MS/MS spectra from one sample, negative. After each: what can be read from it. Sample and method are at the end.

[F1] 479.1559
59.0139 2.7 (C2H3O2-)
65.0033 1.6 (C4HO-)
71.0139 2.8 (C3H3O2-)
83.0138 1.5 (C4H3O2-)
85.0295 1.4 (C4H5O2-)
95.0138 2.4 (C5H3O2-)
101.0244 2.8 (C4H5O3-)
107.0139 5.7
109.0297 1.8 (C6H5O2-)
111.0090 2.4 (C5H3O3-)
123.0089 17.4
124.0168 1.5
125.0245 17.4 (C6H5O3-)
136.9881 2.3
137.0246 4.0 (C7H5O3-)
139.0039 6.3
140.0118 4.2 (C6H4O4-•)
141.0195 1.5 (C6H5O4-)
151.0038 20.7
165.0922 6.9 (C10H13O2-)
168.0064 4.2 (C7H4O5-•)
169.0143 18.1 (C7H5O5-)
178.9986 8.3
271.0241 1.3
316.0222 5.8 (C15H8O8-•)
317.0300 18.2 (C15H9O8- (loss of C8H18O3))
318.0339 1.4
479.1558 100.0 (precursor)
[M-H]- of C23H28O11; a weak lead is CC(CCc1ccc(O)cc1)OC1OC(COC(=O)c2cc(O)c(O)c(O)c2)C(O)C(O)C1O or something close to it. (p = 0.50). Energy setting: 27.5.
Candidates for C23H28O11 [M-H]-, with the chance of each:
CC(CCc1ccc(O)cc1)OC1OC(COC(=O)c2cc(O)c(O)c(O)c2)C(O)C(O)C1O 0.13
other 0.87

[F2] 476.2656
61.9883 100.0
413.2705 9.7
Tentative composition C26H38NO7-. (p = 0.72). Energy setting: 27.5.

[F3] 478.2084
61.9883 100.0
125.0244 14.0 (C6H5O3-)
415.2015 6.1
415.2510 4.7
Tentative composition C24H32NO9-. (p = 0.61). Energy setting: 27.5.

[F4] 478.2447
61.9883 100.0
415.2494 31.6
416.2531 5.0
Tentative composition C25H36NO8-. (p = 0.71). Energy setting: 27.5.

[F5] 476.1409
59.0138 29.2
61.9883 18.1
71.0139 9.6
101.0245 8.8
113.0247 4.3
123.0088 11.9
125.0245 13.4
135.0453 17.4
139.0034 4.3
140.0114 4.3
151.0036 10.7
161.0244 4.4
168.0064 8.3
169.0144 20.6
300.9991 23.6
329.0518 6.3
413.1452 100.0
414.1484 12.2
The ion is C19H26NO13-. Energy setting: 27.5.

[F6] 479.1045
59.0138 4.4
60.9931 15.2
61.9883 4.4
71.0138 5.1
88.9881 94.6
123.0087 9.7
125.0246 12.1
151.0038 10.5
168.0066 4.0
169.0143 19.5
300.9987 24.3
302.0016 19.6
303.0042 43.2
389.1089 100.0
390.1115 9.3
Low-mass fragments fit 125.0246 C6H5O3-, 71.0138 C3H3O2-. Energy setting: 27.5.

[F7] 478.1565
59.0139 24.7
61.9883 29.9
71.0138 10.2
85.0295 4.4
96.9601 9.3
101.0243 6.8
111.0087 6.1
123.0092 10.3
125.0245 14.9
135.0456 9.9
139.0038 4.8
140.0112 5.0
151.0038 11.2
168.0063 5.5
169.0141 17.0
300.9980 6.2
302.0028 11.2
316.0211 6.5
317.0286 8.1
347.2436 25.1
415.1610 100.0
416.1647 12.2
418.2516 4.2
Low-mass fragments fit 125.0245 C6H5O3-, 111.0087 C5H3O3-, 101.0243 C4H5O3-, 71.0138 C3H3O2-, 59.0139 C2H3O2-. Energy setting: 27.5.

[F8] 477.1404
71.0138 4.0 (C3H3O2-)
107.0139 9.2
111.0089 3.0 (C5H3O3-)
123.0089 10.7
125.0245 52.1 (C6H5O3-)
139.0038 4.1
140.0117 4.3
148.0531 25.4 (C9H8O2-•)
151.0037 7.7
163.0764 9.3 (C10H11O2-)
168.0064 3.5
169.0142 60.4 (C7H5O5-)
313.0563 23.9 (C13H13O9- (loss of C10H12O2))
477.1400 100.0 (precursor)
[M-H]- of C23H26O11; a weak lead is C=CCc1ccc(OC2OC(COC(=O)c3cc(O)c(O)c(O)c3)C(O)C(O)C2O)c(OC)c1 or something close to it. Likely class: Organooxygen compounds. (p = 0.51). Energy setting: 27.5.
Candidates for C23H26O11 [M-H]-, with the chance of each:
C=CCc1ccc(OC2OC(COC(=O)c3cc(O)c(O)c(O)c3)C(O)C(O)C2O)c(OC)c1 0.40
other 0.60

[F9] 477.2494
69.0346 2.4 (C4H5O-)
71.0503 4.3 (C4H7O-)
83.0504 1.8 (C5H7O-)
85.0296 1.8 (C4H5O2-)
97.0296 2.5 (C5H5O2-)
99.0451 3.6 (C5H7O2-)
109.0297 3.7 (C6H5O2-)
111.0456 3.2 (C6H7O2-)
123.0453 2.2 (C7H7O2-)
125.0243 2.5 (C6H5O3-)
125.0607 2.1 (C7H9O2-)
127.0401 6.0 (C6H7O3-)
151.0399 4.1 (C8H7O3-)
152.0476 2.0 (C8H8O3-•)
153.0192 1.9 (C7H5O4-)
153.0556 7.7 (C8H9O3-)
164.0477 1.7 (C9H8O3-•)
167.0356 3.5 (C8H7O4-)
178.0271 5.4 (C9H6O4-•)
205.0506 3.6 (C11H9O4-)
237.1127 2.3
300.9988 12.7
317.1750 2.5
417.2312 3.0
421.2211 1.6
431.2434 2.0
459.2386 12.6 (C26H35O7- (loss of H2O))
477.2492 100.0 (precursor)
The ion is C26H37O8-. (p = 0.99). Energy setting: 27.5.

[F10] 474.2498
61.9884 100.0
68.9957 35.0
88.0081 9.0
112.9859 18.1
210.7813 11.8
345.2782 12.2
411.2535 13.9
Tentative composition C26H36NO7-. (p = 0.73). Energy setting: 27.5.

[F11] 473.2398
59.0139 100.0 (C2H3O2-)
61.9883 35.8
71.0139 10.8 (C3H3O2-)
85.0297 4.2 (C4H5O2-)
89.0247 5.8 (C3H5O3-)
101.0245 6.1 (C4H5O3-)
113.0245 8.4 (C5H5O3-)
137.0973 9.5 (C9H13O-)
251.1655 96.0 (C15H23O3-)
252.1686 7.0
Tentative composition C23H37O10-. (p = 0.83). Energy setting: 27.5.

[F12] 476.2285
61.9883 100.0
139.0397 7.8 (C7H7O3-)
160.8423 7.0
300.9993 21.1
413.2330 26.6
Tentative composition C25H34NO8-. (p = 0.51). Energy setting: 27.5.

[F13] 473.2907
85.0660 15.9 (C5H9O-)
111.0453 4.2 (C6H7O2-)
116.9287 16.4
153.0558 100.0 (C8H9O3-)
154.0591 4.2
371.2227 8.2 (C23H31O4- (loss of C5H10O2))
473.2901 8.8 (precursor)
Ion C28H41O6-, likely [M-H]- of C28H42O6; structure open. (p = 0.89). Energy setting: 27.5.
Candidates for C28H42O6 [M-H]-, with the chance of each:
CCCC(O)CC=CCC=CCCCCCCCC1(O)CC(=O)c2c(O)c(C)c(O)c(C)c2O1 (in silico) 0.08
C=C1CCC2C(C)(CC(O)C3OC3(C)C)C(O)CCC2(C)C1Cc1c(OC)oc(C)c(C)c1=O 0.08
CCCCCC1OC1CC=CCCCCCCCC1(O)CC(=O)c2c(O)c(C)c(O)c(C)c2O1 (in silico) 0.03
other 0.81

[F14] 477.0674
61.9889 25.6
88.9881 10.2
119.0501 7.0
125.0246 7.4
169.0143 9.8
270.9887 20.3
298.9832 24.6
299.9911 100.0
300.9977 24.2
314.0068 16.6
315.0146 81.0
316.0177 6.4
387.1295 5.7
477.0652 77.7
Neutral losses: C6H10O5 to 315.0146. Low-mass fragments fit 125.0246 C6H5O3-, 119.0501 C8H7O-. Energy setting: 27.5.

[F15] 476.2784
78.9591 100.0 (O3P-)
96.9697 7.0 (H2O4P-)
152.9960 16.1 (C3H6O5P-)
171.0066 17.4 (C3H8O6P-)
300.9990 11.2
476.2786 59.4 (precursor)
[M-H]- of C23H44NO7P; probably GP-NAE 18:2, CCCCCC=CCC=CCCCCCCCC(=O)NCCOP(=O)(O)OCC(O)CO or a near isomer. Likely class: Glycerophospholipids. (p = 0.77). Energy setting: 27.5.
Candidates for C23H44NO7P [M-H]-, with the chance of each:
GP-NAE 18:2, CCCCCC=CCC=CCCCCCCCC(=O)NCCOP(=O)(O)OCC(O)CO 0.77
other 0.23

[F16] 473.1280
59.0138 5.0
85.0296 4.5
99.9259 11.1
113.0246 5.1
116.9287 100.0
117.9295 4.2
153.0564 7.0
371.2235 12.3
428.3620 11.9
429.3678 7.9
Low-mass fragments fit 153.0564 C8H9O3-, 113.0246 C5H5O3-. Energy setting: 27.5.

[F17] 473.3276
57.0347 1.3 (C3H5O-)
59.0139 1.3 (C2H3O2-)
61.9883 0.5
71.0140 0.5 (C3H3O2-)
73.0294 0.9 (C3H5O2-)
85.0297 1.4 (C4H5O2-)
87.0089 0.6 (C3H3O3-)
125.0246 1.3 (C6H5O3-)
153.0555 1.7 (C8H9O3-)
167.0341 0.5
189.1284 0.9 (C13H17O-)
191.1442 1.1 (C13H19O-)
377.2842 0.6
407.2964 1.1 (C28H39O2- (loss of CH6O3))
409.3107 1.4
429.3004 0.6
439.3213 3.6
440.3258 0.7
455.2120 0.5
455.3174 1.8 (C29H43O4- (loss of H2O))
473.3270 100.0 (precursor)
The ion is C29H45O5-. (p = 0.99). Energy setting: 27.5.

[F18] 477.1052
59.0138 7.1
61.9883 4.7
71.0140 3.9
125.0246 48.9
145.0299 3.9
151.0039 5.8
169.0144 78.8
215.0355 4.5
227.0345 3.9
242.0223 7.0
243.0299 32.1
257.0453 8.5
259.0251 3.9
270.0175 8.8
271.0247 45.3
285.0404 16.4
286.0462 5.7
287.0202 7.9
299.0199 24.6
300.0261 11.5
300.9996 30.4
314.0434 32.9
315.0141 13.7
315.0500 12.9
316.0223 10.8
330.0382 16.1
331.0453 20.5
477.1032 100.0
Low-mass fragments fit 125.0246 C6H5O3-, 59.0138 C2H3O2-. Candidate ion formulas, none certain: C23H17N4O8- (score 0.23, explains 100%). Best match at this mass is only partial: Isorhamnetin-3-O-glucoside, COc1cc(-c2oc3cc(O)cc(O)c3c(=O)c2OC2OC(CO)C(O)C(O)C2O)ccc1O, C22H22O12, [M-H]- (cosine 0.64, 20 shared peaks). Energy setting: 27.5.

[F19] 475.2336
60.9930 14.0 (CHO3-)
85.0298 4.1 (C4H5O2-)
87.0087 6.1 (C3H3O3-)
88.9881 100.0 (C2HO4-)
385.2361 5.9
Tentative composition C26H35O8-. (p = 0.83). Energy setting: 27.5.

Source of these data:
Species named by the depositors: Syzygium hancei
Instrument: Q Exactive
Title: Reference metabolome of Syzygium hancei, several tissues, redundant spectra removed
